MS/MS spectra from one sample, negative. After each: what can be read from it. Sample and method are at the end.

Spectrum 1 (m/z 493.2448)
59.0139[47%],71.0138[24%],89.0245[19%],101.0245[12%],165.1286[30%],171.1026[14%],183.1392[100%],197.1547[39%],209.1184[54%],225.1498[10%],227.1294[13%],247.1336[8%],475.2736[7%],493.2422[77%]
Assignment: Tentative formulas, best first: C26H37O9-, score 0.88. The first would be C26H38O9 as [M-H]-. Assuming C26H37O9-: main product ions: 247.1336 C15H19O3-, 227.1294 C12H19O4-, 225.1498 C13H21O3-, 209.1184 C12H17O3-, 197.1547 C12H21O2-, 183.1392 C11H19O2-, 171.1026 C9H15O3-, 165.1286 C11H17O-, 101.0245 C4H5O3-, 89.0245 C3H5O3-, 71.0138 C3H3O2-, 59.0139 C2H3O2-. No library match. CE 27.5.

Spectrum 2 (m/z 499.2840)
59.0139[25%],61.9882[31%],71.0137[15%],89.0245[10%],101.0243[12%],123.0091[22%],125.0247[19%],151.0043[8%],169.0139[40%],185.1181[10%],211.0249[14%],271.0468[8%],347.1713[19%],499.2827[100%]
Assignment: Fragments with one fitting formula: 125.0247 C6H5O3-, 101.0243 C4H5O3-, 89.0245 C3H5O3-, 71.0137 C3H3O2-, 59.0139 C2H3O2-. Tentative formulas, best first: C25H43N2O6S-, score 0.24. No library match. CE 27.5.

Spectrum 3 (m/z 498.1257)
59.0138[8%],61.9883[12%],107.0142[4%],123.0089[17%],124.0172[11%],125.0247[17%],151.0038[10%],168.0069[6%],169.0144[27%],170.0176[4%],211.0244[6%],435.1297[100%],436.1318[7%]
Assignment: Ion formula probably C21H24NO13-. CE 27.5.

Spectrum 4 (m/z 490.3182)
59.0139[12%] "C2H3O2-",61.9883[11%],69.0989[19%],69.1031[21%],71.0141[7%] "C3H3O2-",101.0248[9%] "C4H5O3-",119.0503[100%] "C8H7O-",162.8405[6%],163.0404[92%] "C9H7O3-",285.1858[9%] "C19H25O2-",286.9472[6%],370.8765[8%],414.1449[8%],447.3113[23%] "C27H43O5- (HNCO lost)"
Assignment: Ion formula probably C28H44NO6-. CE 27.5.

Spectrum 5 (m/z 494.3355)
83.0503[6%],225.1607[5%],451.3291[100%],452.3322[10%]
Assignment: Neutral losses: HNCO to 451.3291. Fragments with one fitting formula: 83.0503 C5H7O-. No formula scored well. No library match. CE 27.5.

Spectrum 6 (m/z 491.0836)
125.0246[6%] "C6H5O3-",133.0297[9%] "C8H5O2-",169.0144[7%] "C7H5O5-",177.0194[100%] "C9H5O4-",313.0569[8%] "C13H13O9- (C9H6O4 lost)",339.0724[22%] "C15H15O9- (C7H4O4 lost)",491.0833[19%] "C22H19O13- (precursor)"
Assignment: Tentatively O=C(OCC1OC(Oc2cc3ccc(=O)oc3cc2O)C(O)C(O)C1O)c1cc(O)c(O)c(O)c1 or a related isomer (C22H20O13, [M-H]-). Class: Coumarins and derivatives. CE 27.5.

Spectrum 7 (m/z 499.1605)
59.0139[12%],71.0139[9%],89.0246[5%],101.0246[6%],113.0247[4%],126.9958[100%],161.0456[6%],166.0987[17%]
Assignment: Fragments with one fitting formula: 166.0987 C8H12N3O-, 101.0246 C4H5O3-, 71.0139 C3H3O2-, 59.0139 C2H3O2-. No formula scored well. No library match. CE 27.5.

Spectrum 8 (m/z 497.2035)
71.0139[6%] "C3H3O2-",101.0246[4%] "C4H5O3-",111.0089[9%] "C5H3O3-",125.0246[63%] "C6H5O3-",139.0039[52%],139.1130[9%] "C9H15O-",153.0195[37%] "C7H5O4-",154.0273[61%] "C7H6O4-•",161.0457[5%] "C6H9O5-",168.0430[8%],169.0144[100%] "C7H5O5-",169.0507[73%] "C8H9O4-",183.1028[32%] "C10H15O3-",497.2107[11%]
Assignment: Ion formula probably C24H33O11-. CE 27.5.

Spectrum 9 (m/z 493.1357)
71.0139[3%] "C3H3O2-",107.0140[9%],123.0090[11%],124.0167[11%] "C6H4O3-•",125.0246[48%] "C6H5O3-",146.0374[11%] "C9H6O2-•",151.0039[7%],161.0613[3%] "C10H9O2-",164.0481[9%] "C9H8O3-•",168.0065[4%],169.0144[59%] "C7H5O5-",179.0715[8%] "C10H11O3-",313.0567[24%] "C13H13O9- (C10H12O3 lost)",493.1356[100%] "C23H25O12- (precursor)"
Assignment: Tentatively COc1cc(C=CCO)ccc1OC1OC(COC(=O)c2cc(O)c(O)c(O)c2)C(O)C(O)C1O or a related isomer (C23H26O12, [M-H]-). Class: Organooxygen compounds. CE 27.5.
Structure candidates for C23H26O12 [M-H]-, most likely first: COc1cc(C=CCO)ccc1OC1OC(COC(=O)c2cc(O)c(O)c(O)c2)C(O)C(O)C1O 0.29 | pimentol, C=CCc1cc(OC)c(O)c(OC2OC(COC(=O)c3cc(O)c(O)c(O)c3)C(O)C(O)C2O)c1 0.14 | other 0.57

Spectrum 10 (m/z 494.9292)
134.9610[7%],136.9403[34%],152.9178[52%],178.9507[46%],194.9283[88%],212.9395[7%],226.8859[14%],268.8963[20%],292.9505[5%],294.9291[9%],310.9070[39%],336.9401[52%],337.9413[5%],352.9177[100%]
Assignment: Reads as inorganic or metal-containing ion. CE 27.5.

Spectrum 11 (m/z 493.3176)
85.0296[4%] "C4H5O2-",87.0452[5%] "C4H7O2-",113.0610[5%] "C6H9O2-",147.0455[7%] "C9H7O2-",227.1441[11%] "C16H19O-",263.1654[100%] "C16H23O3-",264.1690[5%],363.2182[5%] "C21H31O5- (C7H14O2 lost)",493.3187[38%] "C28H45O7- (precursor)"
Assignment: Likely Makisteron-A, CC(CC(O)C(C)(O)C1CCC2(O)C3=CC(=O)C4CC(O)C(O)CC4(C)C3CCC12C)C(C)(C)O or a close isomer (C28H46O7, [M-H]-). Class: Steroids and steroid derivatives. CE 27.5.
Structure candidates for C28H46O7 [M-H]-, most likely first: Makisteron-A, CC(CC(O)C(C)(O)C1CCC2(O)C3=CC(=O)C4CC(O)C(O)CC4(C)C3CCC12C)C(C)(C)O 0.16 | makisterone B, CC(CO)C(C)CC(O)C(C)(O)C1CCC2(O)C3=CC(=O)C4CC(O)C(O)CC4(C)C3CCC12C 0.13 | CC(CC(C)(C)O)C(O)C(C)(O)C1CCC2(O)C3=CC(=O)C4CC(O)C(O)CC4(C)C3CCC12C 0.05 | CC(CO)CC(C)C(O)C(C)(O)C1CCC2(O)C3=CC(=O)C4CC(O)C(O)CC4(C)C3CCC12C 0.05 | other 0.61

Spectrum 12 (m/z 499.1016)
59.0139[48%] "C2H3O2-",71.0138[10%] "C3H3O2-",83.0139[28%] "C4H3O2-",145.0143[13%] "C5H5O5-",159.0453[14%] "C10H7O2-",172.0531[8%],173.0610[16%] "C11H9O2-",187.0256[23%] "C7H7O6-",187.0766[86%] "C12H11O2-",201.0559[22%] "C12H9O3-",202.0638[51%] "C12H10O3-•",231.0680[18%],231.1026[100%] "C14H15O3-",275.0929[41%] "C15H15O5-"
Assignment: Ion formula probably C22H24ClO11-. CE 27.5.

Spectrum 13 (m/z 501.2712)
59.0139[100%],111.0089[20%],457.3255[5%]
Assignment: Tentative formulas, best first: C25H41O10-, score 0.81; C26H37N4O6-, score 0.17. Assuming C25H41O10-: fragment formulas: 111.0089 C5H3O3-, 59.0139 C2H3O2-. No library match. CE 27.5.

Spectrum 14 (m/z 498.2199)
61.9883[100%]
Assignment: Tentative formulas, best first: C20H36NO13-, score 0.86; C21H40NO8S2-, score 0.11. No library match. CE 27.5.

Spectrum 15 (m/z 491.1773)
59.0139[48%] "C2H3O2-",71.0138[61%] "C3H3O2-",88.9882[100%] "C2HO4-",115.0036[21%] "C4H3O4-",125.0244[22%] "C6H5O3-",133.0145[26%] "C4H5O5-",135.0089[18%],145.0143[27%] "C5H5O5-",152.0107[20%] "C7H4O4-•",163.0247[16%] "C5H7O6-",209.1182[26%] "C12H17O3-",243.0639[19%],283.1327[26%],448.1330[18%]
Assignment: Ion formula probably C21H31O13-. CE 27.5.

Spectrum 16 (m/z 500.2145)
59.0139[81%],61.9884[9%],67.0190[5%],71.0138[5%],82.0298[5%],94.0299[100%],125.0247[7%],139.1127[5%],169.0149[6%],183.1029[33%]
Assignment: Tentative formulas, best first: C23H34NO11-, score 0.88. The first would be C23H35NO11 as [M-H]-. Assuming C23H34NO11-: assigned ions: 183.1029 C10H15O3-, 169.0149 C7H5O5-, 139.1127 C9H15O-, 125.0247 C6H5O3-, 94.0299 C5H4NO-, 82.0298 C4H4NO-, 71.0138 C3H3O2-, 67.0190 C4H3O-, 59.0139 C2H3O2-. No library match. CE 27.5.

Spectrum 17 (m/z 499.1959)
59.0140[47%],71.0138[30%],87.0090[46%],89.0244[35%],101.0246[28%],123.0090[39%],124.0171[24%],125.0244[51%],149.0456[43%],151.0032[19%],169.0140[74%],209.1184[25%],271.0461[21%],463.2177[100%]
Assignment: Fragments with one fitting formula: 125.0244 C6H5O3-, 101.0246 C4H5O3-, 89.0244 C3H5O3-, 87.0090 C3H3O3-, 71.0138 C3H3O2-, 59.0140 C2H3O2-. No formula scored well. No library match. CE 27.5.

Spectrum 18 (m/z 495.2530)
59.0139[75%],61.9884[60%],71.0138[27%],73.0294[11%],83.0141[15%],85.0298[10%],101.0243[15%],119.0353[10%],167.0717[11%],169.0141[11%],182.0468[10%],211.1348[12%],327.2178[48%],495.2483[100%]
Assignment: Tentative formulas, best first: C25H39N2O6S-, score 0.72. Assuming C25H39N2O6S-: peaks explained: 327.2178 C18H31O5-, 211.1348 C12H19O3-, 182.0468 C8H8NO4-, 169.0141 C7H5O5-, 167.0717 C9H11O3-, 119.0353 C4H7O4-, 101.0243 C4H5O3-, 85.0298 C4H5O2-, 83.0141 C4H3O2-, 73.0294 C3H5O2-, 71.0138 C3H3O2-, 59.0139 C2H3O2-. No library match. CE 27.5.

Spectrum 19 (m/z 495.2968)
73.0295[16%] "C3H5O2-",83.0503[54%] "C5H7O-",85.0296[17%] "C4H5O2-",87.0452[19%] "C4H7O2-",95.0504[6%] "C6H7O-",101.0609[6%] "C5H9O2-",113.0611[9%] "C6H9O2-",125.0246[6%] "C6H5O3-",139.0767[9%] "C8H11O2-",169.0142[7%] "C7H5O5-",175.0977[95%] "C8H15O4-",301.1809[6%] "C19H25O3- (C8H18O5 lost)",319.1916[11%] "C19H27O4- (C8H16O4 lost)",495.2969[100%] "C27H43O8- (precursor)"
Assignment: Likely 20,26-dihydroxyecdysone, CC(O)(CO)CCC(O)C(C)(O)C1CCC2(O)C3=CC(=O)C4CC(O)C(O)CC4(C)C3CCC12C or a close isomer (C27H44O8, [M-H]-). Class: Steroids and steroid derivatives. CE 27.5.
Structure candidates for C27H44O8 [M-H]-, most likely first: 20,26-dihydroxyecdysone, CC(O)(CO)CCC(O)C(C)(O)C1CCC2(O)C3=CC(=O)C4CC(O)C(O)CC4(C)C3CCC12C 0.10 | CC(C)(O)C(O)CC(O)C(C)(O)C1CCC2(O)C3=CC(=O)C4CC(O)C(O)CC4(C)C3CCC12C 0.04 | other 0.86

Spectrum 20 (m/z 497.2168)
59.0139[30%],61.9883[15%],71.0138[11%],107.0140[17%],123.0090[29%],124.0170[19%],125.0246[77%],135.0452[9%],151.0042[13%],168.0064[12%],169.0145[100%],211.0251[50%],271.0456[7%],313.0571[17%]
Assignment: Fragments with one fitting formula: 125.0246 C6H5O3-, 71.0138 C3H3O2-, 59.0139 C2H3O2-. No formula scored well. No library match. CE 27.5.

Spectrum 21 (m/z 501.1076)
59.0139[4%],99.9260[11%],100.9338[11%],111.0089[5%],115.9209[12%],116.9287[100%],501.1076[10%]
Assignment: Reads as inorganic or metal-containing ion. CE 27.5.

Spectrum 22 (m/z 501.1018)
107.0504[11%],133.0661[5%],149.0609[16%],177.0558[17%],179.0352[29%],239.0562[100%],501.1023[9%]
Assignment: Tentative formulas, best first: C17H26O15P-, score 0.60. Assuming C17H26O15P-: peaks explained: 239.0562 C11H11O6-, 179.0352 C9H7O4-, 177.0558 C10H9O3-, 149.0609 C9H9O2-, 133.0661 C9H9O-, 107.0504 C7H7O-. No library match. CE 27.5.

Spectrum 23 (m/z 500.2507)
59.0138[100%] "C2H3O2-",61.9885[10%],71.0139[24%] "C3H3O2-",73.0296[13%] "C3H5O2-",85.0297[8%] "C4H5O2-",89.0246[17%] "C3H5O3-",96.9603[8%],99.0088[6%] "C4H3O3-",101.0244[13%] "C4H5O3-",113.0247[13%] "C5H5O3-",123.0091[8%],125.0248[14%] "C6H5O3-",145.0142[10%] "C5H5O5-",169.0145[14%] "C7H5O5-"
Assignment: Ion formula probably C24H38NO10-. CE 27.5.

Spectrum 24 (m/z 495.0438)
125.0246[35%] "C6H5O3-",161.0247[21%] "C9H5O3-",163.0402[30%] "C9H7O3-",169.0144[60%] "C7H5O5-",189.0197[23%],190.0276[15%] "C10H6O4-•",191.0353[72%] "C10H7O4-",217.0144[14%],235.0248[34%] "C11H7O6-",261.0041[40%],271.0457[17%],343.0674[28%],379.0675[20%] "C17H15O10- (C3O5 lost)",423.0573[100%] "C18H15O12- (C2O3 lost)"
Assignment: Likely formula C20H16O15 ([M-H]-, ion C20H15O15-). CE 27.5.

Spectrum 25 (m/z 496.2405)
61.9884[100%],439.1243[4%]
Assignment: Tentative formulas, best first: C21H38NO12-, score 0.90. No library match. CE 27.5.

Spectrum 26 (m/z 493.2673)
59.0139[100%] "C2H3O2-",71.0139[38%] "C3H3O2-",85.0295[8%] "C4H5O2-",89.0245[52%] "C3H5O3-",101.0245[18%] "C4H5O3-",113.0245[18%] "C5H5O3-",119.0351[21%] "C4H7O4-",143.0353[5%] "C6H7O4-",161.0458[7%] "C6H9O5-",179.0562[25%] "C6H11O6-",183.1028[15%] "C10H15O3-",361.1566[6%],391.2120[11%] "C22H31O6- (CH10O5 lost)",433.2460[11%] "C21H37O9- (C2H4O2 lost)"
Assignment: Likely formula C21H38O9 ([M+CH3COO]-, ion C23H41O11-). CE 27.5.

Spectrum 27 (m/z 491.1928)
59.0139[45%] "C2H3O2-",71.0139[26%] "C3H3O2-",89.0245[19%] "C3H5O3-",109.0296[14%] "C6H5O2-",173.0610[8%] "C11H9O2-",241.0507[9%] "C14H9O4-",295.0975[8%] "C18H15O4- (C7H16O6 lost)",311.0925[9%] "C18H15O5- (C7H16O5 lost)",313.1086[11%] "C18H17O5- (C7H14O5 lost)",326.1164[8%],341.1393[13%] "C20H21O5- (C5H10O5 lost)",344.1267[32%] "C19H20O6-•",359.1501[100%] "C20H23O6- (C5H8O4 lost)",491.1927[85%] "C25H31O10- (precursor)"
Assignment: Tentatively Schizandriside, COc1cc(C2c3cc(O)c(OC)cc3CC(CO)C2COC2OCC(O)C(O)C2O)ccc1O or a related isomer (C25H32O10, [M-H]-). Class: Lignan glycosides. CE 27.5.
Structure candidates for C25H32O10 [M-H]-, most likely first: Schizandriside, COc1cc(C2c3cc(O)c(OC)cc3CC(CO)C2COC2OCC(O)C(O)C2O)ccc1O 0.20 | Isolariciresinol 9'-O-arabinofuranoside, COc1cc(C2c3cc(O)c(OC)cc3CC(CO)C2COC2OC(CO)C(O)C2O)ccc1O 0.06 | other 0.74

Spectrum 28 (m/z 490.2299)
59.0139[100%] "C2H3O2-",71.0139[52%] "C3H3O2-",73.0295[24%] "C3H5O2-",85.0297[9%] "C4H5O2-",89.0245[94%] "C3H5O3-",99.0088[19%] "C4H3O3-",101.0247[42%] "C4H5O3-",113.0245[17%] "C5H5O3-",119.0351[20%] "C4H7O4-",125.0243[12%] "C6H5O3-",131.0351[16%] "C5H7O4-",149.0457[51%] "C5H9O5-",191.0563[14%] "C7H11O6-",447.2238[68%] "C21H35O10- (HNCO lost)"
Assignment: Ion formula probably C22H36NO11-. CE 27.5.

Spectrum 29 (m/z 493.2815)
57.0345[5%] "C3H5O-",59.0139[4%] "C2H3O2-",71.0138[2%] "C3H3O2-",71.0504[3%] "C4H7O-",85.0295[2%] "C4H5O2-",97.0659[2%] "C6H9O-",115.0765[7%] "C6H11O2-",183.1392[4%] "C11H19O2-",229.1234[2%] "C15H17O2-",229.1443[12%] "C12H21O4-",245.1183[2%] "C15H17O3-",263.1285[4%] "C15H19O4-",265.1446[8%] "C15H21O4-",493.2806[100%] "C27H41O8- (precursor)"
Assignment: Ion formula probably C27H41O8-. CE 27.5.

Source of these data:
Species named by the depositors: Stachyurus yunnanensis
Mass spectrometer: Q Exactive
Study: Reference metabolome of Stachyurus yunnanensis, several tissues, redundant spectra removed
